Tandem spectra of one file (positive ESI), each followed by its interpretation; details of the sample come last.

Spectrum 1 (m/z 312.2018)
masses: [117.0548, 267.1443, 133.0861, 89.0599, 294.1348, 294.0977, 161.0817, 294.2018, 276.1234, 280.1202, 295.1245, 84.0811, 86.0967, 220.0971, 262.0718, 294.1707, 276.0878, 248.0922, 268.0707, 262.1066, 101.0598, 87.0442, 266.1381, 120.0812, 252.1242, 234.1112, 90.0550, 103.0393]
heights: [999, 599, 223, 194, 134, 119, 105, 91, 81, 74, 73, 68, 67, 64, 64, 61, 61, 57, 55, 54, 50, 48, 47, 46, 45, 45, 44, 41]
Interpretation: C13H30NO7+; most likely C13H26O7 as [M+NH4]+. No structure assigned. Estimated probability 0.75. It comes off at 199 s.
Peak assignments: m/z 87.0442 C4H7O2+ | m/z 89.0599 C4H9O2+ | m/z 101.0598 C5H9O2+ | m/z 103.0393 C4H7O3+ | m/z 117.0548 C5H9O3+ | m/z 133.0861 C6H13O3+ | m/z 161.0817 C7H13O4+ | m/z 267.1443 C11H23O7+

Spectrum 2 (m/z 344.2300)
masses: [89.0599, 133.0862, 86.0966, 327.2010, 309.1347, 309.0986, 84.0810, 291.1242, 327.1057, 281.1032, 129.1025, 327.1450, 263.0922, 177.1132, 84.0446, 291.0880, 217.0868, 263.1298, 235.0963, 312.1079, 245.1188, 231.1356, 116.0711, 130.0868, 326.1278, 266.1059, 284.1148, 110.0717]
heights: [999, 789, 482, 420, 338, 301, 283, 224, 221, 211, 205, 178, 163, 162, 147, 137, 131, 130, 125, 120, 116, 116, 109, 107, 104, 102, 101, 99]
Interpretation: Ion formula probably C15H30N5O4+. Estimated probability 0.54. It comes off at 200 s.
Peak assignments: m/z 84.0446 C4H6NO+ | m/z 84.0810 C5H10N+ | m/z 86.0966 C5H12N+ | m/z 110.0717 C5H8N3+ | m/z 116.0711 C5H10NO2+ | m/z 129.1025 C6H13N2O+ | m/z 130.0868 C6H12NO2+

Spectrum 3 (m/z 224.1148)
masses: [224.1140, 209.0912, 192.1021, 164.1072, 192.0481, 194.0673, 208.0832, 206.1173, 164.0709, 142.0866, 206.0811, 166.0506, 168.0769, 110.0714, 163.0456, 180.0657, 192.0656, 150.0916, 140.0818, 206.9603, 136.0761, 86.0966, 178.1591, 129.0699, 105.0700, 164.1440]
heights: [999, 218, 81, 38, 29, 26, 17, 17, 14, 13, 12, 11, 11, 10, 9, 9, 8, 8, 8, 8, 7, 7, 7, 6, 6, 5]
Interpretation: C9H14N5O2+; most likely C9H13N5O2 as [M+H]+. No structure assigned. Estimated probability 0.70. It comes off at 200 s.
Peak assignments: m/z 110.0714 C5H8N3+ | m/z 142.0866 C7H12NO2+ | m/z 168.0769 C7H10N3O2+ | m/z 194.0673 C7H8N5O2+ | m/z 208.0832 C8H10N5O2+ | m/z 209.0912 C8H11N5O2+• | m/z 224.1140 C9H14N5O2+ (precursor)

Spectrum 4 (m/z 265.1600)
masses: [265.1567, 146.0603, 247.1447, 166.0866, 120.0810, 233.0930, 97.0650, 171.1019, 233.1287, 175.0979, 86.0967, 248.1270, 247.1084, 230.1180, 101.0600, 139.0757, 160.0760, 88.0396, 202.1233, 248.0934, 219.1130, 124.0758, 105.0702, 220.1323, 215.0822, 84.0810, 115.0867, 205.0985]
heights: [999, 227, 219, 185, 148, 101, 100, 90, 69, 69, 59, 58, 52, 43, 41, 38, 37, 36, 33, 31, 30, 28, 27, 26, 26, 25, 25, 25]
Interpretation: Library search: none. No confident formula. Low-mass fragments fit 115.0867 C5H11N2O+, 105.0702 C8H9+, 101.0600 C5H9O2+, 88.0396 C3H6NO2+, 86.0967 C5H12N+, 84.0810 C5H10N+. It comes off at 201 s.

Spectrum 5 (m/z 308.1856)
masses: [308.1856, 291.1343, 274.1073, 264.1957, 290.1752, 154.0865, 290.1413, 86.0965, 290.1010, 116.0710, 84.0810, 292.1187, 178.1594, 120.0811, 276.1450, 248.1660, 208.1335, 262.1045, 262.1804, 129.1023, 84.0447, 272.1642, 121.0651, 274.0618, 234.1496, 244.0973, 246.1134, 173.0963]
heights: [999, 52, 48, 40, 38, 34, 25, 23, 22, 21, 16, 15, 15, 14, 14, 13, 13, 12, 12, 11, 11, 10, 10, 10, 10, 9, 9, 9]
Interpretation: Reads as metal adduct ion. Estimated probability 0.52. It comes off at 202 s.

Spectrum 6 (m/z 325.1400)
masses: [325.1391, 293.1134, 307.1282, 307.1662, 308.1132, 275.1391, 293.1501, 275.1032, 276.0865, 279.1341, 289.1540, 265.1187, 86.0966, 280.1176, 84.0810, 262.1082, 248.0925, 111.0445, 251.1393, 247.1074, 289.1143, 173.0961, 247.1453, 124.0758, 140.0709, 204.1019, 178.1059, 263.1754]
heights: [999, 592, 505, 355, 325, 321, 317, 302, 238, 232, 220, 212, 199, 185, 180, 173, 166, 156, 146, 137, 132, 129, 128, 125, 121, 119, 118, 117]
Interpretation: Composition C15H21N2O6+; not identified further. A better scan would help confirm this. Estimated probability 0.90. It comes off at 202 s.
Peak assignments: m/z 84.0810 C5H10N+ | m/z 86.0966 C5H12N+ | m/z 111.0445 C6H7O2+ | m/z 124.0758 C7H10NO+ | m/z 140.0709 C7H10NO2+ | m/z 173.0961 C12H13O+ | m/z 204.1019 C12H14NO2+ | m/z 247.1074 C13H15N2O3+ | m/z 247.1453 C14H19N2O2+ | m/z 248.0925 C13H14NO4+ | m/z 251.1393 C13H19N2O3+ | m/z 262.1082 C14H16NO4+ | m/z 265.1187 C13H17N2O4+ | m/z 275.1032 C14H15N2O4+ | m/z 276.0865 C14H14NO5+ | m/z 279.1341 C14H19N2O4+ | m/z 280.1176 C14H18NO5+ | m/z 293.1134 C14H17N2O5+ | m/z 308.1132 C15H18NO6+ | m/z 325.1391 C15H21N2O6+ (precursor)

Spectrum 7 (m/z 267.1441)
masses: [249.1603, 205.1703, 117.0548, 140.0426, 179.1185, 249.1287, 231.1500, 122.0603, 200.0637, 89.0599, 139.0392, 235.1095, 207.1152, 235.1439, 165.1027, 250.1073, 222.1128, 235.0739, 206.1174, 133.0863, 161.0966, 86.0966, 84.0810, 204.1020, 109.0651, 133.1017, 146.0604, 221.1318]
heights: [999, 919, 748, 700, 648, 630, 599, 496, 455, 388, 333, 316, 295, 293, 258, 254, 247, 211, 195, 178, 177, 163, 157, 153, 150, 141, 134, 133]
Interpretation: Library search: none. No confident formula. Low-mass fragments fit 165.1027 C9H13N2O+, 133.0863 C6H13O3+, 122.0603 C7H8NO+, 117.0548 C5H9O3+, 89.0599 C4H9O2+, 86.0966 C5H12N+, 84.0810 C5H10N+. It comes off at 204 s.

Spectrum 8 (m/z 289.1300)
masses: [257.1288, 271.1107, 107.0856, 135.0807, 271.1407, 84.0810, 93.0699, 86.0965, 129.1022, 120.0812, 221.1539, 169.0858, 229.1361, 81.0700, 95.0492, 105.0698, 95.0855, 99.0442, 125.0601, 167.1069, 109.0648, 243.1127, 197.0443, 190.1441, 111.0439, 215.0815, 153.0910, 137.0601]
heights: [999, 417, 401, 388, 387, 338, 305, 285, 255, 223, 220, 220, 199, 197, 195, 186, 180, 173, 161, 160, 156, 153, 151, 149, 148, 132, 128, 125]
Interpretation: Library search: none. No confident formula. Low-mass fragments fit 167.1069 C10H15O2+, 137.0601 C8H9O2+, 135.0807 C9H11O+, 129.1022 C6H13N2O+, 125.0601 C7H9O2+, 120.0812 C8H10N+, 111.0439 C6H7O2+, 109.0648 C7H9O+, 107.0856 C8H11+, 105.0698 C8H9+, 99.0442 C5H7O2+, 95.0855 C7H11+, 95.0492 C6H7O+, 93.0699 C7H9+, 86.0965 C5H12N+, 84.0810 C5H10N+, 81.0700 C6H9+. It comes off at 204 s.

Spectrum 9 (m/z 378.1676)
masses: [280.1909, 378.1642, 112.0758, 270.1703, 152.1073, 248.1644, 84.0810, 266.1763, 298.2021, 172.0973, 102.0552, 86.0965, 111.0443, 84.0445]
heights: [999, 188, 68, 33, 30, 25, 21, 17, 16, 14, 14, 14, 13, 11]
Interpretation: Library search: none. Tentative formulas, best first: C16H29NO7P+ (score 0.10, explains 100%). Precursor loses H3PO4 to 280.1909. Low-mass fragments fit 112.0758 C6H10NO+. It comes off at 204 s.

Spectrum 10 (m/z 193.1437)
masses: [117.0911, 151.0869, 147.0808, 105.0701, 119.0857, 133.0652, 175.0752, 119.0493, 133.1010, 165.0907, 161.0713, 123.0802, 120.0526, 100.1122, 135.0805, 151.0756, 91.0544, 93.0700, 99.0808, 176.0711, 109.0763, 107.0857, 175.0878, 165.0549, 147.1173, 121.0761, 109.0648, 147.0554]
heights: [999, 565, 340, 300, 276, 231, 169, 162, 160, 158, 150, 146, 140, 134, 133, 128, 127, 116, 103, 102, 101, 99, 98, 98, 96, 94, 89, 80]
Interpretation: C9H21O4+; most likely C9H20O4 as [M+H]+. No structure assigned. It comes off at 205 s.

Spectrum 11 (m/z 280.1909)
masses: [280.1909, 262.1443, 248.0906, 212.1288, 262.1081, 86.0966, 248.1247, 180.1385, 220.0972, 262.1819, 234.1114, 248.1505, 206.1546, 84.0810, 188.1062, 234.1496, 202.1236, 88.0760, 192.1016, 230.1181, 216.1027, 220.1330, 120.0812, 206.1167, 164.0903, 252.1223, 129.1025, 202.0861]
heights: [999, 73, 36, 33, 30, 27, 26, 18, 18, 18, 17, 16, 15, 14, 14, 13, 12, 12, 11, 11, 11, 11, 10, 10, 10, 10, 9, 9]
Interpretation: Ion formula probably C16H26NO3+. A better scan would help confirm this. It comes off at 207 s.

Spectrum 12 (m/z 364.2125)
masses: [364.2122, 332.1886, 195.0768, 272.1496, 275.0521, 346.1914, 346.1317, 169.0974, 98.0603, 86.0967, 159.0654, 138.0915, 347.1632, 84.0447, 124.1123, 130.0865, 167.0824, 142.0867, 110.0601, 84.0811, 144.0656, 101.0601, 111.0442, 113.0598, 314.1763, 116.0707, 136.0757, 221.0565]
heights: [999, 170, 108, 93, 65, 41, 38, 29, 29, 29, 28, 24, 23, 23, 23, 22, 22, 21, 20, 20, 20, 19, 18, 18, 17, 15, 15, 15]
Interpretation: Ion formula probably C20H30NO5+. A better scan would help confirm this. It comes off at 208 s.

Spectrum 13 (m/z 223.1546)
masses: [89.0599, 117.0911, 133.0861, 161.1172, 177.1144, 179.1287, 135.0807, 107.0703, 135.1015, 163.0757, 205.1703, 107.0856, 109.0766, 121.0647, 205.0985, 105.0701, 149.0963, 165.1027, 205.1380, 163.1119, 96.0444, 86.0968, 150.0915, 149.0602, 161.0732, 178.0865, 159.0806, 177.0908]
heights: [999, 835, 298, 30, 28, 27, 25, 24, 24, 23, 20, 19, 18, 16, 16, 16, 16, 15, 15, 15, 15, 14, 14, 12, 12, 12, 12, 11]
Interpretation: Tentatively 3,6,9,12-Tetraoxatetradecan-1-ol, CCOCCOCCOCCOCCO (C10H22O5, [M+H]+). Class: Organooxygen compounds. Estimated probability 0.57. It comes off at 211 s.
Possible structures for C10H22O5 [M+H]+ (probability): 3,6,9,12-Tetraoxatetradecan-1-ol, CCOCCOCCOCCOCCO, p=0.57 | none of these, p=0.43
Peak assignments: m/z 89.0599 C4H9O2+ | m/z 117.0911 C6H13O2+ | m/z 133.0861 C6H13O3+

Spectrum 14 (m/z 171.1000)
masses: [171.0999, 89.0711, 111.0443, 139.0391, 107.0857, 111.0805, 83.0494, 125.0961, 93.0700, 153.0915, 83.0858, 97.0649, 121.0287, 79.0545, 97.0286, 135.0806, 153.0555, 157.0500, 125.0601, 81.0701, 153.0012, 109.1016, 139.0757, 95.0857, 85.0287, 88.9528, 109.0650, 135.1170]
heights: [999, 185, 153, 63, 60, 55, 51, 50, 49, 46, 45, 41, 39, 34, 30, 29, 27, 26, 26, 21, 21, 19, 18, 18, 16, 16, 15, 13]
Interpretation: Ion formula probably C7H16NaO3+. This ion alone may not settle the call. It comes off at 213 s.

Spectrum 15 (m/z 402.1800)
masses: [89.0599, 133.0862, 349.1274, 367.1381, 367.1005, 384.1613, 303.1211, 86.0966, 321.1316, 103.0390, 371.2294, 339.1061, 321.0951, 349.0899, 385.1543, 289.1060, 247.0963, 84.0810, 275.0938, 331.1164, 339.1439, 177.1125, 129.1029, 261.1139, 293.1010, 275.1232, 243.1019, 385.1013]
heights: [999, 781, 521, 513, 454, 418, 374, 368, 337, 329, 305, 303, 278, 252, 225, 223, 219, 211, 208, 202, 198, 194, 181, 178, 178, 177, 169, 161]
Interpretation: Probably not a sample metabolite as such: calcium adduct ion, CaC17H32NO7+. A better scan would help confirm this. Estimated probability 0.84. It comes off at 214 s.

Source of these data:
Source given for the study: environmental samples
Instrument: Q Exactive
Preparation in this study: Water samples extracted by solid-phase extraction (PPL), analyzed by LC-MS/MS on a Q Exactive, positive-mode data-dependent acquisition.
Extract: solid-phase extraction (PPL)
Material: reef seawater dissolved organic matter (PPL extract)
Setting: coral reef, Moorea
Study: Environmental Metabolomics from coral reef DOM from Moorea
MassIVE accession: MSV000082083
